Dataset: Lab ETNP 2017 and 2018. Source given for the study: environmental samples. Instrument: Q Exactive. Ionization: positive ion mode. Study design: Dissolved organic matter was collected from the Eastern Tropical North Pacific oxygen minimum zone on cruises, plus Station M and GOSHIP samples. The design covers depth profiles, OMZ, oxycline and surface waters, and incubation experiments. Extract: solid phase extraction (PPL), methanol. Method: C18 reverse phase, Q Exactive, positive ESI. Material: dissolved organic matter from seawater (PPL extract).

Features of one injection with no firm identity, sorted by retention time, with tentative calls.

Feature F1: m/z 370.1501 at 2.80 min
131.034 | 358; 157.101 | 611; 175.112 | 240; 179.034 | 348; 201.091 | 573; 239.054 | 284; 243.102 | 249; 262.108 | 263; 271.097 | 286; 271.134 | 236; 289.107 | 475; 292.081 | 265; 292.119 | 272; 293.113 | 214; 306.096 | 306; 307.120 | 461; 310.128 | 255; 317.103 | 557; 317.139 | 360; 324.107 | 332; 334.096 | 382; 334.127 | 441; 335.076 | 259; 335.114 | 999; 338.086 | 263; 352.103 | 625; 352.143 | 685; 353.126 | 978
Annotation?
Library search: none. Formula: undetermined. Losses from the precursor: H2O + NH3 to 335.114, C2H6O to 324.107, C2H4O2 to 310.128. Small ions: 157.101 C12H13+.

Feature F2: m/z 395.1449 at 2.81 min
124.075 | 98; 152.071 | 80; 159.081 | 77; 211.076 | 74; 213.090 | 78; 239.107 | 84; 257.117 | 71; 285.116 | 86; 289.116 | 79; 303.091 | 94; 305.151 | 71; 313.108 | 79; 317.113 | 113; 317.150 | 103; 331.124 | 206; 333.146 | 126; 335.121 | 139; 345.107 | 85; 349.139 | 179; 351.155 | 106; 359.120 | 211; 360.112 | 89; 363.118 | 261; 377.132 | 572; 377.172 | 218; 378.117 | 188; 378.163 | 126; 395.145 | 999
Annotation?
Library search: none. Formula: undetermined. Losses from the precursor: CH4O to 363.118, CO2 to 351.155, CH2O2 to 349.139. Small ions: 152.071 C8H10NO2+.

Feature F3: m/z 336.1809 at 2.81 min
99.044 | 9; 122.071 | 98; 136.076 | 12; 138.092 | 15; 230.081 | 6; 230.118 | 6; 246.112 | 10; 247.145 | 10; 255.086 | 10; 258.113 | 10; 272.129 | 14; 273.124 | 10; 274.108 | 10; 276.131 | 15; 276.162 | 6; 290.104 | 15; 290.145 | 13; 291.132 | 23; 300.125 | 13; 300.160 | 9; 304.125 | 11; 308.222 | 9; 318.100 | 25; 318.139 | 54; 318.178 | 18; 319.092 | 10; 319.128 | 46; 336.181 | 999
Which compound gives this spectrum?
Best ion formula, uncertain: C18H26NO5+. This spectrum alone may not be enough to confirm it.

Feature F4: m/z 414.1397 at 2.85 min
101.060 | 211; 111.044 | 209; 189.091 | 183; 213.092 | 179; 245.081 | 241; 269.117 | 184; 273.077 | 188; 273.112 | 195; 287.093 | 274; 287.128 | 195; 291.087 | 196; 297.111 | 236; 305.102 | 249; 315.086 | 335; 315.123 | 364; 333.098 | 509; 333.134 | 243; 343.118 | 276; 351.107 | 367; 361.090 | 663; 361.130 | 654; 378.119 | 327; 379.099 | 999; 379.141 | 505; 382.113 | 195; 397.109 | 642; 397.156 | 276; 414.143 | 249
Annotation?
The ion is C18H24NO10+.

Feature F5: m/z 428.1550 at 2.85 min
215.107 | 161 "C14H15O2+"; 227.107 | 170 "C15H15O2+"; 241.121 | 138 "C16H17O2+ loss of C3H9NO8"; 257.118 | 167 "C16H17O3+ loss of C3H9NO7"; 259.097 | 194 "C15H15O4+ loss of C4H11NO6"; 273.112 | 158 "C16H17O4+ loss of C3H9NO6"; 283.096 | 235 "C17H15O4+ loss of C2H11NO6"; 287.091 | 161 "C16H15O5+ loss of C3H11NO5"; 301.106 | 286 "C17H17O5+ loss of C2H9NO5"; 311.092 | 154 "C18H15O5+ loss of CH11NO5"; 315.088 | 139 "C17H15O6+ loss of C2H11NO4"; 329.102 | 403 "C18H17O6+ loss of CH9NO4"; 329.139 | 175; 333.099 | 138; 347.077 | 175 "C17H15O8+ loss of C2H11NO2"; 347.113 | 519 "C18H19O7+ loss of CH7NO3"; 357.096 | 179 "C19H17O7+ loss of H9NO3"; 357.135 | 130; 365.126 | 421; 375.069 | 168; 375.109 | 596 "C19H19O8+ loss of 2 H2O + NH3"; 375.146 | 233; 393.080 | 296; 393.120 | 999; 410.104 | 174; 410.147 | 185; 411.130 | 729 "C19H23O10+ loss of NH3"; 428.149 | 336
Which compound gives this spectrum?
C19H26NO10+; most likely C19H22O10 as [M+NH4]+. No structure assigned.

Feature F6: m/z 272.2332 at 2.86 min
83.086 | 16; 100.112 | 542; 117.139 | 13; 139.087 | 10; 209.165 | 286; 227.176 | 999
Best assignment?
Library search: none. Ranked ion formulas (unconfirmed): C14H30N3O2+, score 0.86. If right, neutral C14H29N3O2, [M+H]+. Under C14H30N3O2+: fragments: 227.176 C12H23N2O2+, 209.165 C12H21N2O+, 100.112 C6H14N+. Losses from the precursor: C2H7N to 227.176.

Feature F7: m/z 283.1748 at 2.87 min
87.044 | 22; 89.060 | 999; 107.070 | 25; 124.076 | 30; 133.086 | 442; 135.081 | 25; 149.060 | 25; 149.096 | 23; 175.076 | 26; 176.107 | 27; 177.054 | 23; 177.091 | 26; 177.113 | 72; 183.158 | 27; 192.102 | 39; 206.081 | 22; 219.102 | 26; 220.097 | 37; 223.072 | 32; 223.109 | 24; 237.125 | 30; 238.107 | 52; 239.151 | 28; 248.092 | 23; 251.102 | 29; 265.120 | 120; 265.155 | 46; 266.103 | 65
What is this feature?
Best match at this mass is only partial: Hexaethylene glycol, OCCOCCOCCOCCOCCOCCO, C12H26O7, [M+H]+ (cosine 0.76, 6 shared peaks). Ranked ion formulas (unconfirmed): C12H27O7+, score 0.32. Small ions: 133.086 C6H13O3+, 89.060 C4H9O2+.

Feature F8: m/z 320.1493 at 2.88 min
96.081 | 22 "C6H10N+"; 110.060 | 11; 112.076 | 19 "C6H10NO+"; 151.076 | 10; 202.123 | 43 "C13H16NO+ loss of C4H6O4"; 202.159 | 28 "C14H20N+ loss of C3H2O5"; 211.096 | 10; 221.082 | 18 "C12H13O4+ loss of C5H9NO"; 230.119 | 10; 230.154 | 338 "C15H20NO+ loss of C2H2O4"; 232.134 | 11; 239.091 | 28 "C12H15O5+ loss of C5H7N"; 240.139 | 19 "C16H18NO+ loss of CH4O4"; 248.129 | 11; 257.101 | 27; 258.149 | 123 "C16H20NO2+ loss of CH2O3"; 260.131 | 16; 267.087 | 17; 274.146 | 26; 276.160 | 69 "C16H22NO3+ loss of CO2"; 276.196 | 18; 285.097 | 50; 302.113 | 131; 302.144 | 43; 302.177 | 32; 303.100 | 22; 303.135 | 30; 320.150 | 999 "C17H22NO5+ (precursor)"
What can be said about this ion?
C17H22NO5+; most likely C17H21NO5 as [M+H]+. No structure assigned.

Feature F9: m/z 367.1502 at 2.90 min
124.076 | 77 "C7H10NO+"; 157.102 | 62 "C12H13+"; 201.091 | 83 "C13H13O2+ loss of C4H10N2O5"; 215.107 | 67 "C14H15O2+ loss of C3H8N2O5"; 243.102 | 77 "C15H15O3+ loss of C2H8N2O4"; 257.091 | 57 "C14H13N2O3+ loss of C3H10O4"; 257.118 | 71 "C16H17O3+ loss of CH6N2O4"; 275.097 | 75; 285.113 | 92; 289.118 | 159 "C15H17N2O4+ loss of C2H6O3"; 293.113 | 73 "C14H17N2O5+ loss of C3H6O2"; 303.092 | 79; 303.129 | 128; 305.149 | 87 "C16H21N2O4+ loss of CH2O3"; 307.128 | 124 "C15H19N2O5+ loss of C2H4O2"; 317.112 | 167 "C16H17N2O5+ loss of CH6O2"; 321.102 | 74; 321.143 | 140 "C16H21N2O5+ loss of CH2O2"; 322.131 | 60; 331.125 | 167; 332.115 | 74; 335.084 | 68; 335.124 | 332 "C16H19N2O6+ loss of CH4O"; 349.099 | 176; 349.139 | 496 "C17H21N2O6+ loss of H2O"; 349.179 | 83; 350.126 | 181; 367.150 | 999 "C17H23N2O7+ (precursor)"
Which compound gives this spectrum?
Best ion formula, uncertain: C17H23N2O7+.

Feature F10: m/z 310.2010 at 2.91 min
124.076 | 17 "C7H10NO+ loss of C10H18O3"; 124.112 | 195 "C8H14N+ loss of C9H14O4"; 164.144 | 13 "C11H18N+ loss of C6H10O4"; 184.133 | 36 "C10H18NO2+ loss of C7H10O2"; 192.102 | 15 "C11H14NO2+ loss of C6H14O2"; 202.086 | 13; 204.103 | 14; 220.098 | 13; 232.096 | 26; 238.107 | 56 "C12H16NO4+ loss of C5H12"; 246.112 | 26; 250.110 | 15; 264.088 | 19; 264.125 | 31; 266.103 | 18; 266.212 | 32 "C16H28NO2+ loss of CO2"; 274.072 | 13; 274.108 | 24; 278.099 | 23; 278.141 | 18; 282.133 | 18; 282.217 | 26; 292.081 | 36; 292.120 | 71; 292.191 | 26 "C17H26NO3+ loss of H2O"; 293.113 | 31; 293.150 | 22; 310.201 | 999 "C17H28NO4+ (precursor)"
Identity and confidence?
The ion is C17H28NO4+. This scan alone may not settle the call.

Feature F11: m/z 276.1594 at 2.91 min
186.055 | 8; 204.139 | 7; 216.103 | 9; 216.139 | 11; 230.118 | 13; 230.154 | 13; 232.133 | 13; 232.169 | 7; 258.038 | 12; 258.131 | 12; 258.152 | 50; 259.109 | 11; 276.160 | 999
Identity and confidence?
Best ion formula, uncertain: C16H22NO3+.

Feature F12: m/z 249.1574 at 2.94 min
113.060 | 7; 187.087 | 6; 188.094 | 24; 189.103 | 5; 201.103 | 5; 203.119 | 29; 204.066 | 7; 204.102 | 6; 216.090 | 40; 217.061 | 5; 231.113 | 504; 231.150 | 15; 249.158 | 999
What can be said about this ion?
The ion is C12H22N2NaO2+. This ion alone may not settle the call.

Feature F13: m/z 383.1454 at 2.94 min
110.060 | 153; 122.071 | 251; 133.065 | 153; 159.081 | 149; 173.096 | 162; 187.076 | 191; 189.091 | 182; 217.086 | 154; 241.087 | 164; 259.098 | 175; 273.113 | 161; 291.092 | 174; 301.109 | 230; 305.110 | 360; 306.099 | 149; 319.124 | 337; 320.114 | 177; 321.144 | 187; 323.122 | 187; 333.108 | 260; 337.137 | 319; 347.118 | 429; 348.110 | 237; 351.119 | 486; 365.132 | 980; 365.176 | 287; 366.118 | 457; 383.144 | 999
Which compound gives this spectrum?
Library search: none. Formula: undetermined. Losses from the precursor: NH3 to 366.118, CH4O to 351.119. Small ions: 122.071 C6H8N3+, 110.060 C6H8NO+.

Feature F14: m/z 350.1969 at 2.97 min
112.076 | 12 "C6H10NO+"; 124.112 | 16 "C8H14N+"; 136.076 | 11 "C8H10NO+"; 140.071 | 17 "C7H10NO2+"; 164.071 | 9 "C9H10NO2+ loss of C10H18O3"; 166.123 | 41 "C10H16NO+ loss of C9H12O4"; 190.107 | 51 "C8H16NO4+ loss of C11H12O"; 218.118 | 9 "C13H16NO2+ loss of C6H12O3"; 244.134 | 11 "C15H18NO2+ loss of C4H10O3"; 258.115 | 12; 269.101 | 13; 272.093 | 10; 297.097 | 11; 304.118 | 22; 304.156 | 17; 305.150 | 15; 306.208 | 24 "C18H28NO3+ loss of CO2"; 314.175 | 13 "C19H24NO3+ loss of 2 H2O"; 315.105 | 13; 315.138 | 11; 318.101 | 11; 318.141 | 18; 332.114 | 35; 332.152 | 36; 332.186 | 114 "C19H26NO4+ loss of H2O"; 333.109 | 17; 333.145 | 32; 350.197 | 999 "C19H28NO5+ (precursor)"
Identity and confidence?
Best ion formula, uncertain: C19H28NO5+. This scan alone may not settle the call.

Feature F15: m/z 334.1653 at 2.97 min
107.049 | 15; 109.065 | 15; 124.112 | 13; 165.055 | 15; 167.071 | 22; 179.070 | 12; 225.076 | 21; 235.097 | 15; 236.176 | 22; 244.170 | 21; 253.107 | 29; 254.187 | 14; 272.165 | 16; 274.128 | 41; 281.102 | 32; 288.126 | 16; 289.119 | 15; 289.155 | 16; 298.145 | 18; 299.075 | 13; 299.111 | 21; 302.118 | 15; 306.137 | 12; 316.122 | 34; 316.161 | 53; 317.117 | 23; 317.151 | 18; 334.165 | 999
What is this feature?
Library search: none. Formula: undetermined. Losses from the precursor: 2 H2O to 298.145. Small ions: 167.071 C9H11O3+, 124.112 C8H14N+, 109.065 C7H9O+, 107.049 C7H7O+.

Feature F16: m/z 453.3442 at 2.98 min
95.049 | 39; 97.029 | 31; 99.044 | 38; 100.112 | 359 "C6H14N+"; 109.065 | 45 "C7H9O+"; 110.060 | 46 "C6H8NO+"; 111.044 | 42 "C6H7O2+"; 137.060 | 83 "C8H9O2+"; 152.071 | 40; 209.165 | 233 "C12H21N2O+"; 211.112 | 31; 227.070 | 32; 227.107 | 31; 227.176 | 999 "C12H23N2O2+"; 357.104 | 44; 372.108 | 42; 375.116 | 36; 389.131 | 100; 391.150 | 40; 393.129 | 43; 403.112 | 43; 407.142 | 39; 417.128 | 96; 418.118 | 98; 421.169 | 39; 435.131 | 158; 435.189 | 41; 436.166 | 96
What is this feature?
Best ion formula, uncertain: C24H45N4O4+.

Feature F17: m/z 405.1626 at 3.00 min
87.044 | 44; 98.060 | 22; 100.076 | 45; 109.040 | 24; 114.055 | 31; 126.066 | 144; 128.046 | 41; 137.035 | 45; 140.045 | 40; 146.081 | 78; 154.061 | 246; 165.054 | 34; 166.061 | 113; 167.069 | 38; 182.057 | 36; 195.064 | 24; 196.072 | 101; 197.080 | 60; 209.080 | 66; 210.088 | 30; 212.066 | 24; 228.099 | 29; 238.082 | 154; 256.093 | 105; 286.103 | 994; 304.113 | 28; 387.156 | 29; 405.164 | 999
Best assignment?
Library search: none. Ranked ion formulas (unconfirmed): C15H25N4O9+, score 0.12. Small ions: 146.081 C6H12NO3+, 126.066 C5H8N3O+.

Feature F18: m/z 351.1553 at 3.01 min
152.071 | 40 "C8H10NO2+ loss of C9H13NO4"; 173.096 | 30 "C12H13O+ loss of C5H10N2O5"; 185.096 | 35 "C13H13O+ loss of C4H10N2O5"; 201.091 | 32 "C13H13O2+ loss of C4H10N2O4"; 227.108 | 29; 246.113 | 28 "C14H16NO3+ loss of C3H7NO3"; 273.123 | 48 "C15H17N2O3+ loss of C2H6O3"; 277.120 | 49; 287.096 | 32; 287.132 | 34; 289.118 | 28 "C15H17N2O4+ loss of C2H6O2"; 289.155 | 46 "C16H21N2O3+ loss of CH2O3"; 291.096 | 33 "C14H15N2O5+ loss of C3H8O"; 291.134 | 70 "C15H19N2O4+ loss of C2H4O2"; 301.117 | 62 "C16H17N2O4+ loss of CH6O2"; 305.110 | 59; 305.144 | 57; 307.166 | 38 "C16H23N2O4+ loss of CO2"; 315.092 | 32; 315.130 | 55; 316.114 | 39; 319.092 | 55; 319.129 | 167 "C16H19N2O5+ loss of CH4O"; 333.106 | 120; 333.144 | 284 "C17H21N2O5+ loss of H2O"; 333.188 | 145; 334.132 | 76; 351.156 | 999 "C17H23N2O6+ (precursor)"
Best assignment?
Best ion formula, uncertain: C17H23N2O6+.

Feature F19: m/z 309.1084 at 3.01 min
95.049 | 105 "C6H7O+"; 113.035 | 168 "C4H5N2O2+ loss of C10H12O4"; 122.071 | 158; 123.079 | 423; 141.055 | 140 "C7H9O3+ loss of C7H8N2O3"; 162.092 | 118 "C10H12NO+ loss of C4H5NO5"; 175.075 | 122 "C11H11O2+ loss of C3H6N2O4"; 203.069 | 96; 218.082 | 111 "C12H12NO3+ loss of C2H5NO3"; 220.097 | 151 "C12H14NO3+ loss of C2H3NO3"; 231.116 | 97; 246.076 | 162 "C13H12NO4+ loss of CH5NO2"; 246.112 | 105; 247.146 | 95; 248.092 | 101 "C13H14NO4+ loss of CH3NO2"; 263.101 | 112; 263.139 | 237; 264.088 | 130; 264.119 | 93; 273.087 | 124 "C14H13N2O4+ loss of 2 H2O"; 273.121 | 117; 274.072 | 92 "C14H12NO5+ loss of H2O + NH3"; 277.118 | 235; 291.097 | 999 "C14H15N2O5+ loss of H2O"; 291.133 | 727; 292.081 | 319 "C14H14NO6+ loss of NH3"; 292.119 | 178; 309.105 | 966 "C14H17N2O6+ (precursor)"
Best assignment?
Best ion formula, uncertain: C14H17N2O6+.
